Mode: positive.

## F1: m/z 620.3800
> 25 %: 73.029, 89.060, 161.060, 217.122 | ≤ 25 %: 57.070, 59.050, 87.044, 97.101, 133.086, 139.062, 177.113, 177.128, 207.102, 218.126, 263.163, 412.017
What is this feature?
By mass alone: 89.060 C4H9O2+, 87.044 C4H7O2+, 73.029 C3H5O2+, 57.070 C4H9+. Possible markers: 89.060 (polyethylene glycol unit). Formula candidates: C34H54NO9+, score 0.38. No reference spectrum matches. tR 5.8 min.

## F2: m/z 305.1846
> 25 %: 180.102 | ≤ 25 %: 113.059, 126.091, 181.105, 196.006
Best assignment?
Formula candidates: C17H25N2O3+, score 0.14. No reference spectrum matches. tR 6.9 min.

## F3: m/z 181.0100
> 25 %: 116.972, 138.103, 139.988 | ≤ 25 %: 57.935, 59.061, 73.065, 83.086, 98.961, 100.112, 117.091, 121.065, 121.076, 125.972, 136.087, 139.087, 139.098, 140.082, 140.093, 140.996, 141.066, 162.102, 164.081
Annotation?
Reads as inorganic or metal-containing ion. A better scan would help confirm this. (p = 0.78). tR 7.7 min.

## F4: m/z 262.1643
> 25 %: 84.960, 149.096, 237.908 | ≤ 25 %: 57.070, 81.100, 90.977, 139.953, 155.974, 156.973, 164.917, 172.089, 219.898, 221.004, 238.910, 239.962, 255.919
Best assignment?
Tentative composition C12H24NO5+. The call may need more than this one scan. Much of the strong signal is not assigned to this ion. tR 8.0 min.

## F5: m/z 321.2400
> 25 %: 179.143 [C12H19O+], 321.242 [C20H33O3+ (precursor)] | ≤ 25 %: 57.070 [C4H9+], 69.070 [C5H9+], 71.086 [C5H11+], 81.070 [C6H9+], 83.086 [C6H11+], 89.060, 95.085 [C7H11+], 99.081 [C6H11O+], 109.101 [C8H13+], 123.080 [C8H11O+], 150.091, 155.143 [C10H19O+], 168.102, 178.087, 180.146, 185.153 [C11H21O2+], 196.097, 265.179 [C16H25O3+], 303.169, 303.232 [C20H31O2+]
Which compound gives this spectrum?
Tentative composition C20H33O3+. The call may need more than this one scan. (p = 0.72). tR 5.8 min.

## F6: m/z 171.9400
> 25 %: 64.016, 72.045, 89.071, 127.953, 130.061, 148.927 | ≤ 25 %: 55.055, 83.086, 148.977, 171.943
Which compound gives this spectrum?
No formula scored well. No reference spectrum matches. tR 7.4 min.

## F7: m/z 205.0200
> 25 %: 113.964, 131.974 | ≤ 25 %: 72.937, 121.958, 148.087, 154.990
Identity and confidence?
Reads as inorganic or metal-containing ion. (p = 0.80). tR 7.8 min.

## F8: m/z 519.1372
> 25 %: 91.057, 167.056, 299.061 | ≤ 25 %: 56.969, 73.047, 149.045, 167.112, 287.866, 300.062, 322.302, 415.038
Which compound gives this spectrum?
Reads as siloxane background ion. (p = 0.95). tR 8.4 min.

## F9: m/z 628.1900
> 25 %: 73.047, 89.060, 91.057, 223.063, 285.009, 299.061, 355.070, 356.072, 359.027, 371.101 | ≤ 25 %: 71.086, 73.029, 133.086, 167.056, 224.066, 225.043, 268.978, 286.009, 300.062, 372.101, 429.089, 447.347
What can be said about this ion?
Reads as siloxane background ion. (p = 0.95). tR 5.8 min.

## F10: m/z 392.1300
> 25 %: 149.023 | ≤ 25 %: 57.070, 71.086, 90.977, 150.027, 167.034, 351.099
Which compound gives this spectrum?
By mass alone: 71.086 C5H11+, 57.070 C4H9+. No formula scored well. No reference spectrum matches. tR 7.7 min.

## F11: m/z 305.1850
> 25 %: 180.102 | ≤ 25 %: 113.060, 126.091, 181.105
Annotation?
Formula candidates: C17H25N2O3+, score 0.73. Top candidate: [M+H]+ of C17H24N2O3. Assuming C17H25N2O3+: fragment formulas: 180.102 C10H14NO2+, 126.091 C7H12NO+, 113.060 C6H9O2+. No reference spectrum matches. tR 5.8 min.

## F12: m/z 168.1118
> 25 %: 59.061 [C2H7N2+], 84.056 [C3H6N3+], 86.060 [C4H8NO+], 109.076 [C6H9N2+], 124.087 [C6H10N3+], 125.082, 125.090, 125.107 [C7H13N2+], 126.077, 126.102 [C6H12N3+], 127.087 [C6H11N2O+], 127.123, 168.113 [C8H14N3O+ (precursor)] | ≤ 25 %: 69.045 [C3H5N2+], 84.081 [C5H10N+], 97.076 [C5H9N2+], 108.081 [C7H10N+], 110.060 [C6H8NO+], 110.097 [C7H12N+], 126.086, 150.066, 150.103 [C8H12N3+]
What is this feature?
C8H14N3O+; most likely C8H13N3O as [M+H]+. No structure assigned. (p = 0.83). tR 7.7 min.

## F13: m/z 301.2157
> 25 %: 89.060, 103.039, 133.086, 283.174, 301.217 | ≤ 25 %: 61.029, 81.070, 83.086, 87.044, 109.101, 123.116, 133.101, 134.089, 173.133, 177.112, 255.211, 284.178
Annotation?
Tentatively dehydroabietic acid, CC(C)c1ccc2c(c1)CCC1C(C)(C(=O)O)CCCC21C (C20H28O2, [M+H]+). Much of the strong signal is not assigned to this ion. tR 5.8 min.

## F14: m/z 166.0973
> 25 %: 83.061 [C4H7N2+], 124.087 [C6H10N3+], 125.082, 148.087 [C8H10N3+], 166.097 [C8H12N3O+ (precursor)] | ≤ 25 %: 59.061 [C2H7N2+], 125.071 [C6H9N2O+], 125.090, 149.082
Identity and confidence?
C8H12N3O+; most likely C8H11N3O as [M+H]+. No structure assigned. (p = 0.88). tR 7.7 min.
Ranked candidates for C8H11N3O [M+H]+: N-(2,5-dimethylpyrimidin-4-yl)acetamide, CC(=O)Nc1nc(C)ncc1C (in silico), p=9%; CC(=O)Nc1cnc(C)nc1C (in silico), p=4%; CC(=O)Nc1nc(C)cnc1C (in silico), p=4%; other, p=83%

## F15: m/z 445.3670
> 25 %: 89.060, 119.086 [C9H11+], 133.086, 319.263 [C21H35O2+], 345.315 [C24H41O+], 409.348 [C29H45O+], 427.357 [C29H47O2+], 445.367 [C29H49O3+ (precursor)] | ≤ 25 %: 57.070 [C4H9+], 69.070 [C5H9+], 87.044 [C4H7O2+], 95.086 [C7H11+], 101.060 [C5H9O2+], 135.080 [C9H11O+], 149.096 [C10H13O+], 151.097, 163.112 [C11H15O+], 165.092 [C10H13O2+], 301.252 [C21H33O+], 320.267, 346.318, 428.362
Identity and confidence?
C29H49O3+; most likely C29H48O3 as [M+H]+. No structure assigned. (p = 0.73). tR 6.1 min.

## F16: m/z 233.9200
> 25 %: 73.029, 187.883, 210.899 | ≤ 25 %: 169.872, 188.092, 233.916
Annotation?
Reads as inorganic or metal-containing ion. (p = 0.80). tR 7.6 min.

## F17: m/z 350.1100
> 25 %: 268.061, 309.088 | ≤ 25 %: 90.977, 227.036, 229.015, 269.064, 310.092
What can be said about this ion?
No formula scored well. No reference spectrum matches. tR 7.7 min.

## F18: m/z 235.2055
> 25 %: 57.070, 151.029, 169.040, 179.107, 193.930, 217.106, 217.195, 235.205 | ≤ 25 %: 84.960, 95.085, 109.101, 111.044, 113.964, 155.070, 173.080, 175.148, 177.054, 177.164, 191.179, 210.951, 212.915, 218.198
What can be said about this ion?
Tentative composition C16H27O+. tR 8.2 min.

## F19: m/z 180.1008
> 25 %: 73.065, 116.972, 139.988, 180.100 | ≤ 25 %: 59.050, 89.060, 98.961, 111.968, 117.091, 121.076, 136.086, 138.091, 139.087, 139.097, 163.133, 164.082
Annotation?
Tentative composition C10H14NO2+. The call may need more than this one scan. Much of the strong signal is not assigned to this ion. tR 6.1 min.

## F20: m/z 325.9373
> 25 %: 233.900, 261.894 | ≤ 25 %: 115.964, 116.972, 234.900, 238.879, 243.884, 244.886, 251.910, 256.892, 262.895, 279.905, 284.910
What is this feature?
Reads as inorganic or metal-containing ion. (p = 0.80). tR 7.0 min.

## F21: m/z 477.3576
> 25 %: 89.060, 165.091 [C10H13O2+] | ≤ 25 %: 57.070 [C4H9+], 69.070 [C5H9+], 71.086 [C5H11+], 81.070 [C6H9+], 83.086 [C6H11+], 85.101 [C6H13+], 93.070 [C7H9+], 95.085 [C7H11+], 107.085 [C8H11+], 109.101 [C8H13+], 123.117 [C9H15+], 133.086, 133.101 [C10H13+], 135.080 [C9H11O+], 153.055 [C8H9O3+], 163.075 [C10H11O2+], 166.095, 413.340 [C28H45O2+], 415.318, 459.346 [C29H47O4+]
Which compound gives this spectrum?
C29H49O5+; most likely C29H48O5 as [M+H]+. No structure assigned. (p = 0.89). tR 5.7 min.
Ranked candidates for C29H48O5 [M+H]+: Cc1c(C)c2c(c(C)c1O)CCC(C)(CCCC(C)CCCC(C)(O)CCCC(C)C(=O)O)O2 (in silico), p=9%; CC1=C(C)C(=O)C(CCC(C)(O)CCCC(C)CCCC(C)CCCC(C)C(=O)O)=C(C)C1=O, p=7%; Cc1c(C)c2c(c(C)c1O)CCC(C)(CCCC(C)CCCC(C)CCCC(C)(O)C(=O)O)O2 (in silico), p=3%; other, p=81%

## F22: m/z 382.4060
> 25 %: 382.404 [C25H52NO+ (precursor)] | ≤ 25 %: 57.070 [C4H9+], 69.070 [C5H9+], 74.060 [C3H8NO+], 81.070 [C6H9+], 81.950, 87.044, 103.039, 123.117 [C9H15+], 155.143 [C10H19O+], 185.153, 242.790, 266.091
Identity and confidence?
Tentative composition C25H52NO+. The call may need more than this one scan. (p = 0.67). tR 6.1 min.
Ranked candidates for C25H51NO [M+H]+: N-docosyl-N-methylacetamide, CCCCCCCCCCCCCCCCCCCCCCN(C)C(C)=O, p=42%; other, p=58%

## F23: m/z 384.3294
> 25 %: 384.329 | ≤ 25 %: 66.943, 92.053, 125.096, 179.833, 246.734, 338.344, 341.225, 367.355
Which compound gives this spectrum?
By mass alone: 125.096 C8H13O+. Formula candidates: C23H46NOS+, score 0.15. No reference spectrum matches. tR 6.0 min.

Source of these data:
Organism: Rattus norvegicus
Instrument: Q Exactive
Material: feces
Study: ONR RatStudy
